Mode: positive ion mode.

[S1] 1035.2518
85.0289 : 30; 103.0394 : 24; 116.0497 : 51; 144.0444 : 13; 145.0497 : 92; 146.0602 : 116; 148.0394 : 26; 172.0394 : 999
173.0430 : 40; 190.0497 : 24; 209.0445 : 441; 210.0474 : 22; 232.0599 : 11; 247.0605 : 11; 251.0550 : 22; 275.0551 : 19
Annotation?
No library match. No confident formula. Small ions: 145.0497 C6H9O4+, 116.0497 C8H6N+. Retention time: 113 s.

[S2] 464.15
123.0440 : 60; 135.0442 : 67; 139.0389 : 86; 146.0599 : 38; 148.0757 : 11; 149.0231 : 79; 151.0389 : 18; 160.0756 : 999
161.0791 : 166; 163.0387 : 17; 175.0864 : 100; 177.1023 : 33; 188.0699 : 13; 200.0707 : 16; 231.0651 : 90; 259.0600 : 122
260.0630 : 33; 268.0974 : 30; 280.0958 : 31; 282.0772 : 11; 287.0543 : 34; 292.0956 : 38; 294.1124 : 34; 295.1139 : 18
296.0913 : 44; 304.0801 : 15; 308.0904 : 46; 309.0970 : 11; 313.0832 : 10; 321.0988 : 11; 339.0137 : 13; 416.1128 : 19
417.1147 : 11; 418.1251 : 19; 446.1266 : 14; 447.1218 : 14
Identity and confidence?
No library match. No confident formula. Small ions: 160.0756 C10H10NO+, 139.0389 C7H7O3+, 123.0440 C7H7O2+. Retention time: 68 s.

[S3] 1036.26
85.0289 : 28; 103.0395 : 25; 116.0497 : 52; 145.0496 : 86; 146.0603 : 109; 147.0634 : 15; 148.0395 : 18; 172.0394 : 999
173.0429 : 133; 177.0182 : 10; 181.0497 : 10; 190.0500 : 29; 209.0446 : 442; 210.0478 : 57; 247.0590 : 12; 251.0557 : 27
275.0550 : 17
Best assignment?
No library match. No confident formula. Small ions: 145.0496 C6H9O4+, 116.0497 C8H6N+. Retention time: 113 s.

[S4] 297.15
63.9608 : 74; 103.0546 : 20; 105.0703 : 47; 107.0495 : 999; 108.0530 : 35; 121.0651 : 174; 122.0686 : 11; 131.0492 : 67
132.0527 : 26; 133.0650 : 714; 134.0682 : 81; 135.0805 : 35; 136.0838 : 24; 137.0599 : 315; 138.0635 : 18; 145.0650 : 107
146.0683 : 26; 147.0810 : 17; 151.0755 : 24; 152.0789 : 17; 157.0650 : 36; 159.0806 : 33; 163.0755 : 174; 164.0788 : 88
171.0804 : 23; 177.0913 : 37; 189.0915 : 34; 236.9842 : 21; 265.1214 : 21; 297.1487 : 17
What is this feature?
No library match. No confident formula. Small ions: 121.0651 C8H9O+, 107.0495 C7H7O+. Retention time: 140 s.

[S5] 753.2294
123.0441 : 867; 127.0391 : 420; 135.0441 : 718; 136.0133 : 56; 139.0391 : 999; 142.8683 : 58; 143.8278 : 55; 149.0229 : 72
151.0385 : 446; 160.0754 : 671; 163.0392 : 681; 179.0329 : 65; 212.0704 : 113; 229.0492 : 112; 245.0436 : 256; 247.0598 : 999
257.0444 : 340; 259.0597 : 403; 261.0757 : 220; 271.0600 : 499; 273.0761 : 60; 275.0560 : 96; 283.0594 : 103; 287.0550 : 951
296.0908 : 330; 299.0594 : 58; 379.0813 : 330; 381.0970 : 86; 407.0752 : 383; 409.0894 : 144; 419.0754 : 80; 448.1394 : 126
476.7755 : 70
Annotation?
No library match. No confident formula. Small ions: 139.0391 C7H7O3+, 127.0391 C6H7O3+, 123.0441 C7H7O2+. Retention time: 64 s.

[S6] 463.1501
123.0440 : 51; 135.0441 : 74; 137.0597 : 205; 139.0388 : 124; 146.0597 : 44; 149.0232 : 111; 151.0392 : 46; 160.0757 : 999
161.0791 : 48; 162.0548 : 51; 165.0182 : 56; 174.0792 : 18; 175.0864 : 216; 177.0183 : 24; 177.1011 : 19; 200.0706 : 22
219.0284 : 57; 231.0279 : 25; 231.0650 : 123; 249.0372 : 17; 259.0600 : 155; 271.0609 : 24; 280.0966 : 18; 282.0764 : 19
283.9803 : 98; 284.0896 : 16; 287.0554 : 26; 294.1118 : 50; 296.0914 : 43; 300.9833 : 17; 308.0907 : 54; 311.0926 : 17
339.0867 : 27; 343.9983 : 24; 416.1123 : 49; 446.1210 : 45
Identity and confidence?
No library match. No confident formula. Small ions: 149.0232 C8H5O3+, 139.0388 C7H7O3+, 123.0440 C7H7O2+. Retention time: 78 s.

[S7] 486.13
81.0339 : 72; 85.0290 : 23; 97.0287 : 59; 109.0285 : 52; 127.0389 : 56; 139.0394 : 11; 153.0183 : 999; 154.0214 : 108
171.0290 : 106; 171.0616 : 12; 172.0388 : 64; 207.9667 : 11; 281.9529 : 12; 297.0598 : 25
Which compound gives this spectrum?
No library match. No confident formula. Small ions: 171.0290 C7H7O5+, 127.0389 C6H7O3+, 109.0285 C6H5O2+, 97.0287 C5H5O2+, 81.0339 C5H5O+. Retention time: 84 s.

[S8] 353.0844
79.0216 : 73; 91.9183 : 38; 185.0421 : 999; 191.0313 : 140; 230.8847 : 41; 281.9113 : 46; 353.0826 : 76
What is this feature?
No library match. No confident formula. Retention time: 66 s.

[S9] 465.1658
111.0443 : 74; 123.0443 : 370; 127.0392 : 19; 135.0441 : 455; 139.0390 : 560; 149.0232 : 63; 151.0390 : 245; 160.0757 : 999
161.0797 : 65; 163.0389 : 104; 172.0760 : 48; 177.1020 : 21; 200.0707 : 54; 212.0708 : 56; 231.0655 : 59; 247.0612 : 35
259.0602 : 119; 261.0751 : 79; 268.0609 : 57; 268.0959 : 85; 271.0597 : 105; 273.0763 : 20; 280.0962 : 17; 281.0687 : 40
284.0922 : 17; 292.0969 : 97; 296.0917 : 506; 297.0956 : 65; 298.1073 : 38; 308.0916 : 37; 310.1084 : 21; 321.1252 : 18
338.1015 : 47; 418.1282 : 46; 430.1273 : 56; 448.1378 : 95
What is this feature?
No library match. No confident formula. Small ions: 149.0232 C8H5O3+, 139.0390 C7H7O3+, 123.0443 C7H7O2+, 111.0443 C6H7O2+. Retention time: 60 s.

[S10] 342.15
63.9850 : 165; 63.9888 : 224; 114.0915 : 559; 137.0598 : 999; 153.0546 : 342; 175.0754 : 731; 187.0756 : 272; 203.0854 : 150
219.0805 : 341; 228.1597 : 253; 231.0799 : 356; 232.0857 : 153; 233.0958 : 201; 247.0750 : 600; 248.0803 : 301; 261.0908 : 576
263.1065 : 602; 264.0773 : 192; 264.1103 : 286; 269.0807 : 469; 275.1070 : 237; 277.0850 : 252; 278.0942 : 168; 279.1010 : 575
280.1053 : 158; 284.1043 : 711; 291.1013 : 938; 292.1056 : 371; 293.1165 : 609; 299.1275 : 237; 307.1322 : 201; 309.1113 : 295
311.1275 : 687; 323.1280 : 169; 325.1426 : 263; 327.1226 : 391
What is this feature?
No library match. No confident formula. Small ions: 153.0546 C8H9O3+, 114.0915 C6H12NO+. Retention time: 126 s.

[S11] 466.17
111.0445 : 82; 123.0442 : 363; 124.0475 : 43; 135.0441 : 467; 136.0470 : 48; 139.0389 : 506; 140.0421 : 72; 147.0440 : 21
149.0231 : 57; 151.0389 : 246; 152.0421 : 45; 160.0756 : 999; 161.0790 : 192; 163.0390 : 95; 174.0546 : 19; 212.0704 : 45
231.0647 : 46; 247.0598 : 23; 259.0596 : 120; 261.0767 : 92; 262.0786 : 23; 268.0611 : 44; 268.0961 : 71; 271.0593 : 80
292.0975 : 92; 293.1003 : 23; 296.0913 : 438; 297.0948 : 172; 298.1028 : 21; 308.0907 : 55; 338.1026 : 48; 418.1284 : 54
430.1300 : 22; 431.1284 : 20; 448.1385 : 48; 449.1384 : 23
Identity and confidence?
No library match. No confident formula. Small ions: 160.0756 C10H10NO+, 151.0389 C8H7O3+, 149.0231 C8H5O3+, 139.0389 C7H7O3+, 123.0442 C7H7O2+, 111.0445 C6H7O2+. Retention time: 61 s.

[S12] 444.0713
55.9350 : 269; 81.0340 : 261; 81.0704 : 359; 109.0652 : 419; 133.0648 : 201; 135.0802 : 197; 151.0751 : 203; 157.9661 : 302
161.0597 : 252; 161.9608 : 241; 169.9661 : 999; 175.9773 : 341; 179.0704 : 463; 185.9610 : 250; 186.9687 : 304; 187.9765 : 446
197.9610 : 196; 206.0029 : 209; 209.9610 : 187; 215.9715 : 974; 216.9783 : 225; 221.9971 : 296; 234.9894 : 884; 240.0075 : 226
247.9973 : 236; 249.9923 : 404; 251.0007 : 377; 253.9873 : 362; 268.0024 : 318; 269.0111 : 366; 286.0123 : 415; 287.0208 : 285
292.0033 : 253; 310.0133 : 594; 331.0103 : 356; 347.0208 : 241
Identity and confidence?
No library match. No confident formula. Small ions: 135.0802 C9H11O+, 109.0652 C7H9O+, 81.0704 C6H9+, 81.0340 C5H5O+. Retention time: 94 s.

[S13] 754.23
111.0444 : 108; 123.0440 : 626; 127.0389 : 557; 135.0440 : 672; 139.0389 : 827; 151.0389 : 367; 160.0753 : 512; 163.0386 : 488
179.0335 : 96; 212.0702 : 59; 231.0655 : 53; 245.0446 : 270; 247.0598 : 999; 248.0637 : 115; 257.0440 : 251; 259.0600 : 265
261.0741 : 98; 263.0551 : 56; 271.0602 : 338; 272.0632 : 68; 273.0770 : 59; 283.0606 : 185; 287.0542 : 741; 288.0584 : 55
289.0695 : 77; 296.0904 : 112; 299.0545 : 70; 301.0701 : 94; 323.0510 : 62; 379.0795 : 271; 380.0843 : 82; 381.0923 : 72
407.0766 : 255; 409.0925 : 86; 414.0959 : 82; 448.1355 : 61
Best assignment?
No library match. No confident formula. Small ions: 151.0389 C8H7O3+, 139.0389 C7H7O3+, 127.0389 C6H7O3+, 123.0440 C7H7O2+, 111.0444 C6H7O2+. Retention time: 66 s.

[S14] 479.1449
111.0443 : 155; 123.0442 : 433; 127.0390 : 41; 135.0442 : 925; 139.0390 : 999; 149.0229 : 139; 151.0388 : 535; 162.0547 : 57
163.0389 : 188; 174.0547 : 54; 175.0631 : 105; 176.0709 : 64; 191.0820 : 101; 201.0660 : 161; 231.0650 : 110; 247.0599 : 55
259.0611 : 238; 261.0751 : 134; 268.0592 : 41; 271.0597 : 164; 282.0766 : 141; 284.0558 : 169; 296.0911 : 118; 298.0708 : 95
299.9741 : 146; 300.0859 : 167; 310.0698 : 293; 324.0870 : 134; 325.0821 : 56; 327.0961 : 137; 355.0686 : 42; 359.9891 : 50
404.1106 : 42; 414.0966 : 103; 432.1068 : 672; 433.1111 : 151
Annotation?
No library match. No confident formula. Small ions: 151.0388 C8H7O3+, 139.0390 C7H7O3+, 123.0442 C7H7O2+, 111.0443 C6H7O2+. Retention time: 57 s.

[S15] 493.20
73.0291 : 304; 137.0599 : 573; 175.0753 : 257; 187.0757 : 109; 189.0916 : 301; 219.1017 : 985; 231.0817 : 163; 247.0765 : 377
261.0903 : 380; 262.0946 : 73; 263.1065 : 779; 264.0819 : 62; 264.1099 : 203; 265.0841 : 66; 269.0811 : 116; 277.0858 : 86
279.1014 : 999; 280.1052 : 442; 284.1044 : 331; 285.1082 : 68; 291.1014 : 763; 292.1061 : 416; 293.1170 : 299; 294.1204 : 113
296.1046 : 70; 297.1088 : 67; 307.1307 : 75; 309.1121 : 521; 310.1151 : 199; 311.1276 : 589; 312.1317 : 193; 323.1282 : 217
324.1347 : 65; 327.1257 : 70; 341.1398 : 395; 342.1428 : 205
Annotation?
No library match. No confident formula. Small ions: 73.0291 C3H5O2+. Retention time: 125 s.

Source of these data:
Organism or sample type: Euphorbiaceae
Mass spectrometer: Q-Exactive Plus
Preparation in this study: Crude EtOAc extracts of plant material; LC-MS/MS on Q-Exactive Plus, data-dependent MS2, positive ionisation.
Material: plant crude extract
Method: Q-Exactive Plus, ddMS2, positive mode
Setting: New Caledonia
Extract: ethyl acetate
Data set: New Caledonian Euphorbiaceae part2
